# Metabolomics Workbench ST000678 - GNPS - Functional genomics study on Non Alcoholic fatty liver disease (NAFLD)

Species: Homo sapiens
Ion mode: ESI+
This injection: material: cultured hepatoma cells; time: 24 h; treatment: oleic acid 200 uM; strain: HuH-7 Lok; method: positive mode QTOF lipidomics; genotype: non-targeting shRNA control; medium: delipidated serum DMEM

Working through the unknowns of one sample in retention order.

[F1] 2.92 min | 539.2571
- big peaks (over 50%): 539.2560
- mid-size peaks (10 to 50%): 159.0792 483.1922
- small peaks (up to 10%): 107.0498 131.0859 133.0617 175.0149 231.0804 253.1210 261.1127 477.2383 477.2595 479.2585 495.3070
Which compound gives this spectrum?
Losses from the precursor: C4H8 to 483.1922. Fragments with one fitting formula: 131.0859 C10H11+, 107.0498 C7H7O+. No formula scored well. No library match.

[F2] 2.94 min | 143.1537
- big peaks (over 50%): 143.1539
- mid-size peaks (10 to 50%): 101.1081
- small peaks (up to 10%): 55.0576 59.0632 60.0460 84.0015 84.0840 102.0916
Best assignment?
Ion C8H19N2+, likely [M+H]+ of C8H18N2; structure open.

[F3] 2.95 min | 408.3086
- big peaks (over 50%): 149.0227 [C8H5O3+] 221.1749 [C11H25O4+ loss of C13H17N] 250.1775 408.3099 [C24H42NO4+ precursor]
- mid-size peaks (10 to 50%): 81.0192 [CH5O4+] 266.1718 362.3043 [C23H40NO2+ loss of CH2O2] 391.2841 [C24H39O4+ loss of NH3] 406.2928
- small peaks (up to 10%): 164.1033 167.0330 [C8H7O4+] 206.1500 220.1674 279.1594 [C16H23O4+ loss of C8H19N]
What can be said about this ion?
Tentative composition C24H42NO4+. A better scan would help confirm this.

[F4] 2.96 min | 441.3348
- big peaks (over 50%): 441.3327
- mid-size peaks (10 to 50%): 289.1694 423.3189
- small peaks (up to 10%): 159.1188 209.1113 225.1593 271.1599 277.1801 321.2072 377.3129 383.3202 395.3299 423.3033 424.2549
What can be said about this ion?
Tentative composition C29H45O3+. A better scan would help confirm this.

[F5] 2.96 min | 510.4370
- big peaks (over 50%): 493.4093 [C27H57O7+ loss of NH3] 510.4337 [C27H60NO7+ precursor]
- mid-size peaks (10 to 50%): 125.1069 283.1736 [C12H27O7+]
- small peaks (up to 10%): 89.0594 133.0863 177.1062 184.0695 299.2990 343.3215 493.3490
Best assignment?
Tentative composition C27H60NO7+. The call may need more than this one scan.
Possible structures for C27H56O7 [M+NH4]+ (probability): 27% CCCCCCCCCCCCCCCOCCOCCOCCOCCOCCOCCO; 73% not listed

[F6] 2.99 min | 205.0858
- big peaks (over 50%): 149.0238 [C8H5O3+ (piece *C(=O)c1ccccc1C(=O)O)]
- mid-size peaks (10 to 50%): 121.0294
- small peaks (up to 10%): 175.1228 188.1379
Which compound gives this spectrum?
[M+H-H2O]+ of C12H14O4, probably Monobutyl phthalate, CCCCOC(=O)c1ccccc1C(=O)O. Class: Benzene and substituted derivatives. A better scan would help confirm this.
Possible structures for C12H14O4 [M+H-H2O]+ (probability): 74% Monobutyl phthalate, CCCCOC(=O)c1ccccc1C(=O)O; 26% not listed

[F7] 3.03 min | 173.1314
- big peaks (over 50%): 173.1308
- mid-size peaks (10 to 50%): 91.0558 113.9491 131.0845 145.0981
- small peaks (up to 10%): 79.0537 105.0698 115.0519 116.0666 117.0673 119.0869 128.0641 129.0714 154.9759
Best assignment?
Tentative composition C13H17+. A better scan would help confirm this.

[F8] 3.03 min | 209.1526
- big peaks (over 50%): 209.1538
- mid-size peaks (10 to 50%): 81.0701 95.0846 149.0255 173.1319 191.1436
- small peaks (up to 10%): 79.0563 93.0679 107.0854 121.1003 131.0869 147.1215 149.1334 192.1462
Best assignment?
Composition C13H21O2+; not identified further. A better scan would help confirm this.

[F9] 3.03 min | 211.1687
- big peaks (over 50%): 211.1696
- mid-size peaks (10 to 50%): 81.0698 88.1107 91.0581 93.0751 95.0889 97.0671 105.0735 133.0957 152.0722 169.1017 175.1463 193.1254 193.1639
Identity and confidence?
Composition C13H23O2+; not identified further.

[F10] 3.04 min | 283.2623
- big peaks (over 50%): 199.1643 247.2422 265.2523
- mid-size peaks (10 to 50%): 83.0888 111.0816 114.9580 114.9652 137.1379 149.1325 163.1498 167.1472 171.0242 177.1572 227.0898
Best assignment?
Losses from the precursor: H2O to 265.2523, 2 H2O to 247.2422. No formula scored well. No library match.

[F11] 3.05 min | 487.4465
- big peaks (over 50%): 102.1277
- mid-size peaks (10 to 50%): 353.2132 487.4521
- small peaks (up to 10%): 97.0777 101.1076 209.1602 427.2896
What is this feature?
Fragments with one fitting formula: 102.1277 C6H16N+, 101.1076 C5H13N2+. Tentative formulas, best first: C28H59N2O4+ 0.46. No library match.

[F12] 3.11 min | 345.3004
- big peaks (over 50%): 327.2894 [C20H39O3+ loss of H2O]
- mid-size peaks (10 to 50%): 253.2527 [C17H33O+ loss of C3H8O3] 328.0798 345.2992 [C20H41O4+ precursor]
- small peaks (up to 10%): 57.0719 95.0862 [C7H11+] 271.2602
Best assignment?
Tentatively the lipid MG 17:0 (C20H40O4, [M+H]+).

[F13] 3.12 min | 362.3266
- big peaks (over 50%): 327.2892 [C20H39O3+ loss of H2O + NH3] 345.2999 [C20H41O4+ loss of NH3]
- mid-size peaks (10 to 50%): 253.2511 [C17H33O+ loss of C3H11NO3] 362.3265 [C20H44NO4+ precursor]
- small peaks (up to 10%): 271.2624 [C17H35O2+ loss of C3H9NO2]
Best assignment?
Probably MG 17:0, C20H40O4, as [M+NH4]+.

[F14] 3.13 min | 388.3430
- big peaks (over 50%): 371.3160 [C22H43O4+ loss of NH3]
- mid-size peaks (10 to 50%): 111.0442 [C6H7O2+] 129.0533 147.0633 241.1784 259.1898 [C14H27O4+ loss of C8H19N] 388.3405 [C22H46NO4+ precursor]
- small peaks (up to 10%): 101.0593 [C5H9O2+] 296.3303 [C20H42N+ loss of C2H4O4] 371.2318
Annotation?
Tentative composition C22H46NO4+. Another ion of the same compound would help confirm this.

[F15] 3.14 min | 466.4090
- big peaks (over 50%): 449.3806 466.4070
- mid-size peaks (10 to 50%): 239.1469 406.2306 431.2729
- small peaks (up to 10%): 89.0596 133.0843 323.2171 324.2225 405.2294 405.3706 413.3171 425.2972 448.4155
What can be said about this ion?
Losses from the precursor: NH3 to 449.3806. Fragments with one fitting formula: 89.0596 C4H9O2+. No formula scored well. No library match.

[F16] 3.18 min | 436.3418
- big peaks (over 50%): 391.2818 [C24H39O4+ loss of C2H7N] 436.3411 [C26H46NO4+ precursor]
- mid-size peaks (10 to 50%): 149.0228 [C8H5O3+] 167.0329 [C8H7O4+]
- small peaks (up to 10%): 261.0467 261.1496 279.1603 [C16H23O4+ loss of C10H23N] 377.1184 401.3242 419.3759
What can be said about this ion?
Tentative composition C26H46NO4+. A better scan would help confirm this.
Possible structures for C26H42O4 [M+NH4]+ (probability): 8% Diisononyl phthalate, CC(C)CCCCCCOC(=O)c1ccccc1C(=O)OCCCCCCC(C)C; 3% Octyl decyl phthalate, CCCCCCCCCCOC(=O)c1ccccc1C(=O)OCCCCCCCC; 3% Dinonyl phthalate, CCCCCCCCCOC(=O)c1ccccc1C(=O)OCCCCCCCCC; 86% not listed

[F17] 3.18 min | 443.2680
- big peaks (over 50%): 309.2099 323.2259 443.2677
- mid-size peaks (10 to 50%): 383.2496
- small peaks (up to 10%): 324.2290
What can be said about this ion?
Tentative formulas, best first: C29H35N2O2+ 0.11. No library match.

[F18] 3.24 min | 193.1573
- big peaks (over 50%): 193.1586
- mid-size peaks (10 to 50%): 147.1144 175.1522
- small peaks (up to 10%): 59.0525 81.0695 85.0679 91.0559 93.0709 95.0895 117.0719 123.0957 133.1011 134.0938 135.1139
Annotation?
Composition C13H21O+; not identified further. A better scan would help confirm this.

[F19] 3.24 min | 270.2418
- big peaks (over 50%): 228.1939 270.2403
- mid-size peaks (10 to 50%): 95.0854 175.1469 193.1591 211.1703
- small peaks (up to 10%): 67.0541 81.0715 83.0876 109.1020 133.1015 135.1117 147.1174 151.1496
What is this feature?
Composition C16H32NO2+; not identified further.

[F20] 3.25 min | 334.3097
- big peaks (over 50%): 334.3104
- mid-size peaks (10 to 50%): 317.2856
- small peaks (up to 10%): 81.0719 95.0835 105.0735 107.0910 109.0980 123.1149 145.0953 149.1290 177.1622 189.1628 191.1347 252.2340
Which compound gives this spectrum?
Composition C22H40NO+; not identified further.

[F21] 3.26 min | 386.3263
- big peaks (over 50%): 163.1497 173.1333 [C13H17+] 175.1472 [C13H19+] 209.1675 228.1966 [C13H26NO2+ loss of C9H18O2] 244.1913 [C13H26NO3+ loss of C9H18O]
- mid-size peaks (10 to 50%): 81.0709 83.0860 [C6H11+] 95.0861 [C7H11+] 131.0852 [C10H11+] 181.1591 [C12H21O+] 193.1577 [C13H21O+ loss of C9H23NO3] 211.1681 [C13H23O2+ loss of C9H21NO2] 227.1639 [C13H23O3+ loss of C9H21NO]
Annotation?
Tentative composition C22H44NO4+. A better scan would help confirm this.

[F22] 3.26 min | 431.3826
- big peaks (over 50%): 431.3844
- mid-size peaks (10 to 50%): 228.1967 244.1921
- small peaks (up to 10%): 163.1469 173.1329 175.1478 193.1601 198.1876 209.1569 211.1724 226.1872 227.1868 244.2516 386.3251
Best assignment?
Losses from the precursor: C2H7N to 386.3251. Fragments with one fitting formula: 173.1329 C13H17+. Tentative formulas, best first: C24H51N2O4+ 0.21. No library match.

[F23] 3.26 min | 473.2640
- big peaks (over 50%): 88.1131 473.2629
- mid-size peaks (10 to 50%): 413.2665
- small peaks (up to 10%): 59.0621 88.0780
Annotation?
Fragments with one fitting formula: 88.1131 C5H14N+. Tentative formulas, best first: C26H37N2O6+ 0.17. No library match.

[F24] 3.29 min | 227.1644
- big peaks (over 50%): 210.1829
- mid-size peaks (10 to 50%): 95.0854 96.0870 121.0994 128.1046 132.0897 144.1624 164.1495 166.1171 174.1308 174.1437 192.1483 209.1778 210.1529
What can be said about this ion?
Tentative composition C13H23O3+. A better scan would help confirm this. Some main peaks are unassigned, so the spectrum may be mixed.

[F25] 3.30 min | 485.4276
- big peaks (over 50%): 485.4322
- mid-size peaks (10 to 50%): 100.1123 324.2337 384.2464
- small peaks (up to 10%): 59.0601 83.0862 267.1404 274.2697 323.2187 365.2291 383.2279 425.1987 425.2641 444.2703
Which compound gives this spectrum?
Fragments with one fitting formula: 100.1123 C6H14N+, 83.0862 C6H11+, 59.0601 C2H7N2+. No formula scored well. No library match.

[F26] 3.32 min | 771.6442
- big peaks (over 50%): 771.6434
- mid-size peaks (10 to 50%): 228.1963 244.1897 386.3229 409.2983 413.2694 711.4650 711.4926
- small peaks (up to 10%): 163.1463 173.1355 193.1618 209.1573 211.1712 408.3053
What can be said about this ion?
Possibly a dimer of the ion at 386.3229. No formula scored well. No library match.

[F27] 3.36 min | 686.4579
- big peaks (over 50%): 391.2817 [C24H39O4+] 408.2933 [C20H42NO7+]
- mid-size peaks (10 to 50%): 149.0226 [C8H5O3+] 279.1584 [C16H23O4+] 686.4592 [C40H64NO8+ precursor]
- small peaks (up to 10%): 136.0414 167.0330 [C8H7O4+] 205.0851 [C12H13O3+] 279.0933
What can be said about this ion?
Tentative composition C40H64NO8+. Another ion of the same compound would help confirm this.

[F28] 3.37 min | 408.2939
- big peaks (over 50%): 408.2927 [C24H42NO2S+ precursor]
- mid-size peaks (10 to 50%): 136.0418 [C4H10NO2S+] 149.0224 149.1322 [C11H17+] 391.2815
- small peaks (up to 10%): 81.0708 [C6H9+] 95.0858 [C7H11+] 107.0848 [C8H11+] 109.1009 [C8H13+] 121.1005 [C9H13+] 123.1160 [C9H15+] 135.1164 [C10H15+] 163.1471 [C12H19+] 273.2578 [C20H33+ loss of C4H9NO2S]
Which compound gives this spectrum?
Ion C24H42NO2S+, likely [M+H]+ of C24H41NO2S; structure open.
Possible structures for C24H41NO2S [M+H]+ (probability): 48% COC(=O)C(CS)NCC=C(C)CCC=C(C)CCC=C(C)CCC=C(C)C; 5% COC(=O)C(N)CSCC=C(C)CCC=C(C)CCC=C(C)CCC=C(C)C; 4% COC(=O)C(N)CSC(C=C(C)CCC=C(C)C)CC=C(C)CCC=C(C)C; 43% not listed

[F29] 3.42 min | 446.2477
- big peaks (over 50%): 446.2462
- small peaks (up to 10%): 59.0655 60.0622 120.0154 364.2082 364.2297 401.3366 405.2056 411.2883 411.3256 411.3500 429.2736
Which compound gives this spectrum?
Tentative composition C24H41KNO2S+. Another ion of the same compound would help confirm this.
